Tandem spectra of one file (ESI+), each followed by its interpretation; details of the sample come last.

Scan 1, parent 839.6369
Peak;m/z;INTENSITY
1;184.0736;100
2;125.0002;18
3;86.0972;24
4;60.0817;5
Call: Low-mass fragments fit 86.0972 C5H12N+, 60.0817 C3H10N+. The spectrum may be mixed. Eluted at 6.9 min. CE 40.

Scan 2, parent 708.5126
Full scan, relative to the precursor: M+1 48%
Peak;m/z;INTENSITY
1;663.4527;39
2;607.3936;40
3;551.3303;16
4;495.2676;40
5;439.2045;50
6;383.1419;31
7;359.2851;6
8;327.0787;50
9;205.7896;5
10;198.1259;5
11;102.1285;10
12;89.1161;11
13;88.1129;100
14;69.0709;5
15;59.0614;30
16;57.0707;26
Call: Low-mass fragments fit 102.1285 C6H16N+, 88.1129 C5H14N+, 69.0709 C5H9+, 57.0707 C4H9+. Eluted at 8.2 min. CE 40.

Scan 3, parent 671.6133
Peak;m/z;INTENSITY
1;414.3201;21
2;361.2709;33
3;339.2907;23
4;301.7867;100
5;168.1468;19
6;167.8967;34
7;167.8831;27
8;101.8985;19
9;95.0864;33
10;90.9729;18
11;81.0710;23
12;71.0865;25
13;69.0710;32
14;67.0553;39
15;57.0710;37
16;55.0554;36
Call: Low-mass fragments fit 95.0864 C7H11+, 81.0710 C6H9+, 71.0865 C5H11+. The spectrum may be mixed. Eluted at 7.7 min. CE 40.

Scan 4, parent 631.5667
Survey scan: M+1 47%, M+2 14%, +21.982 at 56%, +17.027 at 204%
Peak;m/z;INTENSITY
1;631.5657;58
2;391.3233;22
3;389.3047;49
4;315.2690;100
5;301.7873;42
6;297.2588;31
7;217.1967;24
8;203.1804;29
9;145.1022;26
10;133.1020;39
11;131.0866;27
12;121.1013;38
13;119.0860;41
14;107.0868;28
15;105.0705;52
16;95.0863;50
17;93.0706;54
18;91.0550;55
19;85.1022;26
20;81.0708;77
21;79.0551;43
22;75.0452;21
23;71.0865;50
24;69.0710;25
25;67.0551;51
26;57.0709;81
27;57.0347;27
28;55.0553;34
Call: Low-mass fragments fit 145.1022 C11H13+, 133.1020 C10H13+, 131.0866 C10H11+, 119.0860 C9H11+, 107.0868 C8H11+, 105.0705 C8H9+, 95.0863 C7H11+, 93.0706 C7H9+, 91.0550 C7H7+, 85.1022 C6H13+, 81.0708 C6H9+, 79.0551 C6H7+, 71.0865 C5H11+, 67.0551 C5H7+. Eluted at 7.5 min. CE 40.

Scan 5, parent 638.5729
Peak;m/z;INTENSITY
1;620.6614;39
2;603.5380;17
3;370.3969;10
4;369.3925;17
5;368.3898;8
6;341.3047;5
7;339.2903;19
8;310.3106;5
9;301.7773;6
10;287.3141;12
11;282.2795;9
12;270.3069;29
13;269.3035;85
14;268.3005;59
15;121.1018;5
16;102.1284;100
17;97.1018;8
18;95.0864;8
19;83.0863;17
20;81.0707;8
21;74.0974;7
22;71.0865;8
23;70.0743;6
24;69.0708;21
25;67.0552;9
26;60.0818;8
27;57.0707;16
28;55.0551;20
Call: Composition C39H76NO5+; not identified further. The spectrum may be mixed. Eluted at 9.0 min. CE 40.

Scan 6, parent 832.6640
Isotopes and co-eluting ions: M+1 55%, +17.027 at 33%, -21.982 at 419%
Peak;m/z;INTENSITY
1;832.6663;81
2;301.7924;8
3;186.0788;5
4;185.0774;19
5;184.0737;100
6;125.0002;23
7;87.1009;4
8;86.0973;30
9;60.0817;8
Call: Low-mass fragments fit 86.0973 C5H12N+, 60.0817 C3H10N+. Eluted at 7.2 min. CE 40.

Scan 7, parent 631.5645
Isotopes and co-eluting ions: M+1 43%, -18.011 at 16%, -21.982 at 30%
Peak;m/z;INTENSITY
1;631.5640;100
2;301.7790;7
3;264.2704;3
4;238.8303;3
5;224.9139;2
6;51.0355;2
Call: Likely inorganic or metal-containing ion. Confidence 0.65. Eluted at 8.3 min. CE 40.

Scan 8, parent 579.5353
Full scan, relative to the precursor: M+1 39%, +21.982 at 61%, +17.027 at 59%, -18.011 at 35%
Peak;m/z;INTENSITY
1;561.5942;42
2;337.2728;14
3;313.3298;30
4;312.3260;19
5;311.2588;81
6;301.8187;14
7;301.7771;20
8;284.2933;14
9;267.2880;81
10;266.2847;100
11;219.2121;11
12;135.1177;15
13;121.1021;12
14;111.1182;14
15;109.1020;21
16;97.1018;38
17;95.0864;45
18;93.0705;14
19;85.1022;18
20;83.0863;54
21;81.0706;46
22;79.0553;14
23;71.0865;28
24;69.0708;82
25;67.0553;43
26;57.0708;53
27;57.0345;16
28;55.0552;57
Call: Low-mass fragments fit 135.1177 C10H15+, 121.1021 C9H13+, 109.1020 C8H13+, 97.1018 C7H13+, 95.0864 C7H11+, 93.0705 C7H9+, 85.1022 C6H13+, 83.0863 C6H11+, 81.0706 C6H9+, 79.0553 C6H7+, 71.0865 C5H11+, 69.0708 C5H9+, 57.0708 C4H9+. Eluted at 7.2 min. CE 40.

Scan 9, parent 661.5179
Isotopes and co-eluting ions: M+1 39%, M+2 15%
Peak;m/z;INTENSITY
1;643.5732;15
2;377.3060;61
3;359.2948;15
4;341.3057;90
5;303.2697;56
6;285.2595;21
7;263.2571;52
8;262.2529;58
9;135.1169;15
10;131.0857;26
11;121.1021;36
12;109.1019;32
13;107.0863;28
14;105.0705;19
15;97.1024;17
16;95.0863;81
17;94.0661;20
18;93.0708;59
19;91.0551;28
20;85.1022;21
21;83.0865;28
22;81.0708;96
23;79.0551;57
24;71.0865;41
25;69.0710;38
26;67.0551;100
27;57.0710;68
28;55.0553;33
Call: Ion formula probably C39H74KO5+. Eluted at 7.7 min. CE 40.
Fragment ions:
  m/z 55.0553 C4H7+
  m/z 57.0710 C4H9+
  m/z 67.0551 C5H7+
  m/z 69.0710 C5H9+
  m/z 71.0865 C5H11+
  m/z 79.0551 C6H7+
  m/z 81.0708 C6H9+
  m/z 83.0865 C6H11+
  m/z 85.1022 C6H13+
  m/z 91.0551 C7H7+
  m/z 93.0708 C7H9+
  m/z 95.0863 C7H11+
  m/z 97.1024 C7H13+
  m/z 105.0705 C8H9+
  m/z 107.0863 C8H11+
  m/z 109.1019 C8H13+
  m/z 121.1021 C9H13+
  m/z 131.0857 C10H11+
  m/z 135.1169 C10H15+
  m/z 285.2595 C21H33+
  m/z 303.2697 C21H35O+

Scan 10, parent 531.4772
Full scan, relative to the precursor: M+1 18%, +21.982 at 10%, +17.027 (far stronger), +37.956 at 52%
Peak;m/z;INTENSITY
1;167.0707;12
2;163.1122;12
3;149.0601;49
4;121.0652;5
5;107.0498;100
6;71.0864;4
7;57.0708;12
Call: [M+H]+ of C35H62O3; probably Irganox 1076, CCCCCCCCCCCCCCCCCCOC(=O)CCc1cc(C(C)(C)C)c(O)c(C(C)(C)C)c1 or a near isomer. Likely class: Fatty Acyls. Confidence 0.77. Eluted at 6.9 min. CE 40.
Fragment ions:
  m/z 57.0708 C4H9+
  m/z 71.0864 C5H11+
  m/z 107.0498 C7H7O+
  m/z 121.0652 C8H9O+
  m/z 149.0601 C9H9O2+
  m/z 163.1122 C11H15O+
  m/z 167.0707 C9H11O3+
Candidates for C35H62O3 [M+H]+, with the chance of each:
  Irganox 1076, CCCCCCCCCCCCCCCCCCOC(=O)CCc1cc(C(C)(C)C)c(O)c(C(C)(C)C)c1: 77%
  octadecyl 3-[3,5-di(butan-2-yl)-4-hydroxyphenyl]propanoate, CCCCCCCCCCCCCCCCCCOC(=O)CCc1cc(C(C)CC)c(O)c(C(C)CC)c1: 4%
  something else: 19%

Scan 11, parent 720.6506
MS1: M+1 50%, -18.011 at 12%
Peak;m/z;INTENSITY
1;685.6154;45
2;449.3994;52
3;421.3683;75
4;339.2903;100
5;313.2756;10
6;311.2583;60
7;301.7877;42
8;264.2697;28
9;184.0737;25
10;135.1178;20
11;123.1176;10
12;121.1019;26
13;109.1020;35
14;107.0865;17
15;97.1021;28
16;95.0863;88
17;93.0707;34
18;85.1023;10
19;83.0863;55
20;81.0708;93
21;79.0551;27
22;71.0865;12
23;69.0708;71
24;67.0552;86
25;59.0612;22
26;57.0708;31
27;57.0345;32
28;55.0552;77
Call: Composition C45H86NO5+; not identified further. Likely class: Glycerolipids. Confidence 0.93. Eluted at 8.4 min. CE 40.
Fragment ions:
  m/z 55.0552 C4H7+
  m/z 57.0345 C3H5O+
  m/z 57.0708 C4H9+
  m/z 67.0552 C5H7+
  m/z 69.0708 C5H9+
  m/z 71.0865 C5H11+
  m/z 79.0551 C6H7+
  m/z 81.0708 C6H9+
  m/z 83.0863 C6H11+
  m/z 85.1023 C6H13+
  m/z 93.0707 C7H9+
  m/z 95.0863 C7H11+
  m/z 97.1021 C7H13+
  m/z 107.0865 C8H11+
  m/z 109.1020 C8H13+
  m/z 121.1019 C9H13+
  m/z 123.1176 C9H15+
  m/z 135.1178 C10H15+
  m/z 184.0737 C9H12O4+•
  m/z 264.2697 C18H34N+
  m/z 313.2756 C19H37O3+
  m/z 685.6154 C45H81O4+ (loss of H2O + NH3)

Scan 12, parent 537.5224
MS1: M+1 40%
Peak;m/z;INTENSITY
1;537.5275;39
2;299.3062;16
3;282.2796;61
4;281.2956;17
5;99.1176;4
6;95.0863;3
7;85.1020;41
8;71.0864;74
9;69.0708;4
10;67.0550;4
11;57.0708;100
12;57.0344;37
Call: Ion formula probably C35H69O3+. Confidence 0.60. Eluted at 7.6 min. CE 40.
Fragment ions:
  m/z 57.0344 C3H5O+
  m/z 57.0708 C4H9+
  m/z 71.0864 C5H11+
  m/z 85.1020 C6H13+
  m/z 99.1176 C7H15+
  m/z 537.5275 C35H69O3+ precursor

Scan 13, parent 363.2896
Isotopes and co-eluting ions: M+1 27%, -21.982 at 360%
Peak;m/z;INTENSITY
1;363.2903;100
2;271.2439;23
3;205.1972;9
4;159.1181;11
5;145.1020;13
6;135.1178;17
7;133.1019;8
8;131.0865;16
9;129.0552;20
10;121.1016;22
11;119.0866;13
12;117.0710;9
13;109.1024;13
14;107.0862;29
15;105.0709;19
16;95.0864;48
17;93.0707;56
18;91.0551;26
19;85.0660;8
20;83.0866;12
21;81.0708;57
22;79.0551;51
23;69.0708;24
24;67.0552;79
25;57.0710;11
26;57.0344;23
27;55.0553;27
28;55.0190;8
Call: Likely formula C23H40O4 ([M+H-H2O]+, ion C23H39O3+). Confidence 0.74. Eluted at 7.6 min. CE 40.
Fragment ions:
  m/z 55.0190 C3H3O+
  m/z 55.0553 C4H7+
  m/z 57.0344 C3H5O+
  m/z 57.0710 C4H9+
  m/z 67.0552 C5H7+
  m/z 69.0708 C5H9+
  m/z 79.0551 C6H7+
  m/z 81.0708 C6H9+
  m/z 83.0866 C6H11+
  m/z 85.0660 C5H9O+
  m/z 91.0551 C7H7+
  m/z 93.0707 C7H9+
  m/z 95.0864 C7H11+
  m/z 105.0709 C8H9+
  m/z 107.0862 C8H11+
  m/z 109.1024 C8H13+
  m/z 117.0710 C9H9+
  m/z 119.0866 C9H11+
  m/z 121.1016 C9H13+
  m/z 129.0552 C6H9O3+
  m/z 131.0865 C10H11+
  m/z 133.1019 C10H13+
  m/z 135.1178 C10H15+
  m/z 145.1020 C11H13+
  m/z 159.1181 C12H15+
  m/z 205.1972 C15H25+ (loss of C8H14O3)
  m/z 271.2439 C20H31+ (loss of C3H8O3)
  m/z 363.2903 C23H39O3+ precursor

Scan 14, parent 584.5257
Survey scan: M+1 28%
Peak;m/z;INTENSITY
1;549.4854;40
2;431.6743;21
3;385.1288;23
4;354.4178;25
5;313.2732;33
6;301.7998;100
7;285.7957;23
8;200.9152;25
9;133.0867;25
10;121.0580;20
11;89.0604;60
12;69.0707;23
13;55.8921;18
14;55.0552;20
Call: Ion formula probably C35H70NO5+. Some main peaks are unassigned, so the spectrum may be mixed. Eluted at 8.6 min. CE 40.

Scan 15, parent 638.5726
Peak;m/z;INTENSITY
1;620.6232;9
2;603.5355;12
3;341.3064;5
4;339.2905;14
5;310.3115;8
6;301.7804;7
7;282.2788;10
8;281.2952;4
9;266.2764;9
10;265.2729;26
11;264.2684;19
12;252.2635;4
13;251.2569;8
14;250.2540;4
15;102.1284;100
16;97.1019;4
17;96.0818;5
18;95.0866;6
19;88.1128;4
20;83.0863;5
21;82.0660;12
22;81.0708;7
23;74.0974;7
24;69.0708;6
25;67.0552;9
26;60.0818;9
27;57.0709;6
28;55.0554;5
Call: Ion formula probably C39H76NO5+. Likely class: Glycerolipids. Confidence 0.74. The spectrum may be mixed. Eluted at 8.2 min. CE 40.
Fragment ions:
  m/z 55.0554 C4H7+
  m/z 57.0709 C4H9+
  m/z 67.0552 C5H7+
  m/z 69.0708 C5H9+
  m/z 81.0708 C6H9+
  m/z 83.0863 C6H11+
  m/z 95.0866 C7H11+
  m/z 250.2540 C17H32N+
  m/z 310.3115 C20H40NO+
  m/z 339.2905 C21H39O3+
  m/z 341.3064 C21H41O3+

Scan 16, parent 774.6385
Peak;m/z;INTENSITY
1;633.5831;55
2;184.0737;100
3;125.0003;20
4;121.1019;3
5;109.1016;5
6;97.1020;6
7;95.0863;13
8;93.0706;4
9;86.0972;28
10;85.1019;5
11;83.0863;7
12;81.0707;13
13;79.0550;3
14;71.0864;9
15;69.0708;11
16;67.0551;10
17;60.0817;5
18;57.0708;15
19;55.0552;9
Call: A weak lead: PC O-36:1, C44H88NO7P, [M+H]+. A better scan would help confirm this. Confidence 0.69. The spectrum may be mixed. Eluted at 7.2 min. CE 40.
Fragment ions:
  m/z 55.0552 C4H7+
  m/z 57.0708 C4H9+
  m/z 60.0817 C3H10N+
  m/z 67.0551 C5H7+
  m/z 69.0708 C5H9+
  m/z 71.0864 C5H11+
  m/z 81.0707 C6H9+
  m/z 83.0863 C6H11+
  m/z 85.1019 C6H13+
  m/z 86.0972 C5H12N+
  m/z 95.0863 C7H11+
  m/z 97.1020 C7H13+
  m/z 109.1016 C8H13+
  m/z 125.0003 C2H6O4P+
  m/z 184.0737 C5H15NO4P+

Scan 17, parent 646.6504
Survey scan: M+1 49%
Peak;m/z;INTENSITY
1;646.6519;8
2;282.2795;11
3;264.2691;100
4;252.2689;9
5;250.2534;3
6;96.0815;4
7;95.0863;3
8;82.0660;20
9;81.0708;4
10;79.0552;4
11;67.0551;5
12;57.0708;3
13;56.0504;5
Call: Composition C43H84NO2+; not identified further. Eluted at 8.8 min. CE 40.

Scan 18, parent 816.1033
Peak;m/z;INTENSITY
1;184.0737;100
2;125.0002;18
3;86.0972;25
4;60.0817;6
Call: Low-mass fragments fit 86.0972 C5H12N+, 60.0817 C3H10N+. Eluted at 7.6 min. CE 40.

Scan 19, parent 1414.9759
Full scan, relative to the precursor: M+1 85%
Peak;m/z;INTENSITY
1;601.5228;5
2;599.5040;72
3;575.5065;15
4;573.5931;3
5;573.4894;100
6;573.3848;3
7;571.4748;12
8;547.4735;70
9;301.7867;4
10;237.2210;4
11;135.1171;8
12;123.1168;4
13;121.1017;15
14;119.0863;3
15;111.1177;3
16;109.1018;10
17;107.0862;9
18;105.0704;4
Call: Ion formula probably C77H142NO17P2+. Some main peaks are unassigned, so the spectrum may be mixed. Eluted at 9.0 min. CE 40.

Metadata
Species: Homo sapiens
MS platform: Thermo Q Exactive HF hybrid Orbitrap
This injection: material: A549 cells; time: 4 days; strain: A549; treatment: mock infection (DMEM only)
Title: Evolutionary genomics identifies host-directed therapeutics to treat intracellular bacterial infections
